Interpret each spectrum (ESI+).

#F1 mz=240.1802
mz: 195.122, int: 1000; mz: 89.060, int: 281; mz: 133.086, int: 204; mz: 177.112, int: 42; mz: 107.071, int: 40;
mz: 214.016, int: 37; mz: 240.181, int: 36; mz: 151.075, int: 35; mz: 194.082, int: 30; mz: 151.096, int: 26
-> [M+NH4]+ of C10H22O5, probably 3,6,9,12-Tetraoxatetradecan-1-ol, CCOCCOCCOCCOCCO. Eluted at 90 s.
Peaks:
- 89.060 = C4H9O2+
- 107.071 = C4H11O3+
- 177.112 = C8H17O4+ (loss of C2H9NO)
- 195.122 = C8H19O5+ (loss of C2H7N)
- 240.181 = precursor
Candidates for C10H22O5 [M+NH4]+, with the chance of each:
- 3,6,9,12-Tetraoxatetradecan-1-ol, CCOCCOCCOCCOCCO (72%)
- none of these (28%)

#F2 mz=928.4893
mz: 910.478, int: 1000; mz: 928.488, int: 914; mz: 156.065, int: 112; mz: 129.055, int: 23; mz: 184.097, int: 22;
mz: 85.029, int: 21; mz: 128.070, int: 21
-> Losses from the precursor: H2O to 910.478. Fragments with one fitting formula: 156.065 C7H10NO3+. No formula scored well. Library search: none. Eluted at 401 s.

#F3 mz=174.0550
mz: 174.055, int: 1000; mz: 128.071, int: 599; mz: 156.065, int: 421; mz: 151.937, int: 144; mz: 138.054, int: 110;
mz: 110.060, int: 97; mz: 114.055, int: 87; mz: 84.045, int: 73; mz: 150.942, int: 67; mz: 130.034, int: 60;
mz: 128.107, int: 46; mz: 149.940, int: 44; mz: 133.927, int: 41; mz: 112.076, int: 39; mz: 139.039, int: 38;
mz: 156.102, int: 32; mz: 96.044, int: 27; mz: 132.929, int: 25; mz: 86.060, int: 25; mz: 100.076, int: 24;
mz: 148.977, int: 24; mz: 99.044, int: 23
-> Fragments with one fitting formula: 112.076 C6H10NO+, 110.060 C6H8NO+. No formula scored well. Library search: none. Eluted at 80 s.

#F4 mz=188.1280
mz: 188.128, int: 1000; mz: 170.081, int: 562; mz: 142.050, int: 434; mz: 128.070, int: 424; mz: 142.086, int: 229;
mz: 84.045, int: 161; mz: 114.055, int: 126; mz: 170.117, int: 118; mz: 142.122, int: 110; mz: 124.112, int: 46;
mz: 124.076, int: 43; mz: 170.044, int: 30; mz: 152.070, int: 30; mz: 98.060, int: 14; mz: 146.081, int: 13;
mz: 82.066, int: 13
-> C9H18NO3+; most likely C9H17NO3 as [M+H]+. No structure assigned. Eluted at 79 s.
Peaks:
- 84.045 = C4H6NO+
- 114.055 = C5H8NO2+ (loss of C4H10O)
- 124.076 = C7H10NO+ (loss of C2H8O2)
- 124.112 = C8H14N+ (loss of CH2O2 + H2O)
- 128.070 = C6H10NO2+ (loss of C3H8O)
- 142.086 = C7H12NO2+ (loss of C2H6O)
- 142.122 = C8H16NO+ (loss of CH2O2)
- 170.117 = C9H16NO2+ (loss of H2O)
- 188.128 = precursor
Candidates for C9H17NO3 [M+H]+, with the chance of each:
- 1-(3-hydroxybutyl)pyrrolidine-2-carboxylic acid, CC(O)CCN1CCCC1C(=O)O (18%)
- 1-(2-hydroxybutyl)pyrrolidine-2-carboxylic acid, CCC(O)CN1CCCC1C(=O)O (16%)
- CC(O)C(NC1CCCC1)C(=O)O (5%)
- none of these (61%)

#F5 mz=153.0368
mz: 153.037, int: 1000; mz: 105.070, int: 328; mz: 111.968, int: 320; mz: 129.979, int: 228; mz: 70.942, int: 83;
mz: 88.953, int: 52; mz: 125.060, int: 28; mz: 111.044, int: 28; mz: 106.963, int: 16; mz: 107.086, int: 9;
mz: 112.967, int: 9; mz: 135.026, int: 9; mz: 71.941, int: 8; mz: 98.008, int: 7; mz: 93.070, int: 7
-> Fragments with one fitting formula: 105.070 C8H9+. No formula scored well. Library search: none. Eluted at 215 s.

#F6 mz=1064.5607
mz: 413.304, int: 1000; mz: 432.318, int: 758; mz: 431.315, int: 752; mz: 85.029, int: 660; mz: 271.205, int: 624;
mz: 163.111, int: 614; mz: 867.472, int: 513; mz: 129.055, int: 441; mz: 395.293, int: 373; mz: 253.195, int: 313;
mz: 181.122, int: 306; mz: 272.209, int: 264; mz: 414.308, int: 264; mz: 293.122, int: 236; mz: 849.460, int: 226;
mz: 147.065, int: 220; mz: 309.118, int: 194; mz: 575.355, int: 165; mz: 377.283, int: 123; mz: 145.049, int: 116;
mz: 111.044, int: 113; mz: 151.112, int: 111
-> Tentatively C=C(CCC1(O)OC2CC3C4CC=C5CC(OC6OC(CO)C(OC7OC(C)C(O)C(O)C7O)C(O)C6OC6OC(C)C(O)C(O)C6O)CCC5(C)C4CCC3(C)C2C1C)COC1OC(CO)C(O)C(O)C1O or a related isomer (C51H82O22, [M+NH4]+). Class: Steroids and steroid derivatives. Eluted at 482 s.
Peaks:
- 85.029 = C4H5O2+
- 111.044 = C6H7O2+
- 129.055 = C6H9O3+
- 145.049 = C6H9O4+
- 147.065 = C6H11O4+
- 151.112 = C10H15O+
- 163.111 = C11H15O+
- 181.122 = C11H17O2+
- 253.195 = C19H25+
- 271.205 = C19H27O+
- 293.122 = C12H21O8+
- 309.118 = C12H21O9+
- 377.283 = C27H37O+
- 395.293 = C27H39O2+
- 413.304 = C27H41O3+
- 431.315 = C27H43O4+
- 867.472 = C45H71O16+

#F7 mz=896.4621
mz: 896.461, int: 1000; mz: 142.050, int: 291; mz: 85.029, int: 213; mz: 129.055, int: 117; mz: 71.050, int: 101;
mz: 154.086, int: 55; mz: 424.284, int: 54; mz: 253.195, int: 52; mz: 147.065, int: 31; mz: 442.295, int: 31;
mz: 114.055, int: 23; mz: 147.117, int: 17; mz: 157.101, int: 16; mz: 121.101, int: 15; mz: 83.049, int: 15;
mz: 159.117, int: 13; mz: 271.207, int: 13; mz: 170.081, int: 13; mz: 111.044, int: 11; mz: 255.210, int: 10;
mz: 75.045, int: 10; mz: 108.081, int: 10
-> Best ion formula, uncertain: C45H70NO17+. Eluted at 381 s.
Peaks:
- 71.050 = C4H7O+
- 83.049 = C5H7O+
- 85.029 = C4H5O2+
- 114.055 = C5H8NO2+
- 121.101 = C9H13+
- 129.055 = C6H9O3+
- 142.050 = C6H8NO3+
- 147.065 = C6H11O4+
- 147.117 = C11H15+
- 154.086 = C8H12NO2+
- 157.101 = C12H13+
- 159.117 = C12H15+
- 170.081 = C8H12NO3+
- 253.195 = C19H25+
- 424.284 = C27H38NO3+
- 442.295 = C27H40NO4+
- 896.461 = precursor

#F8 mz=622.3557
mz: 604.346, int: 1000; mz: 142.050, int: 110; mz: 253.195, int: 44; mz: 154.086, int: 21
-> Losses from the precursor: H2O to 604.346. Ranked ion formulas (unconfirmed): C31H53NNaO10+ (score 0.85, explains 77%). If right, neutral C31H53NO10, [M+Na]+. Under C31H53NNaO10+: assigned ions: 604.346 C31H51NNaO9+, 253.195 C19H25+, 142.050 C6H8NO3+. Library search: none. Eluted at 382 s.

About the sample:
Source: Solanum argenteum
MS platform: Q Exactive Plus
Preparation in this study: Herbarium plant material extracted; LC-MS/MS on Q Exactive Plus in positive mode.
Method: positive mode, Q Exactive Plus
Material: herbarium plant specimen
Study: RFA Herbarium Solanum samples 2018
MassIVE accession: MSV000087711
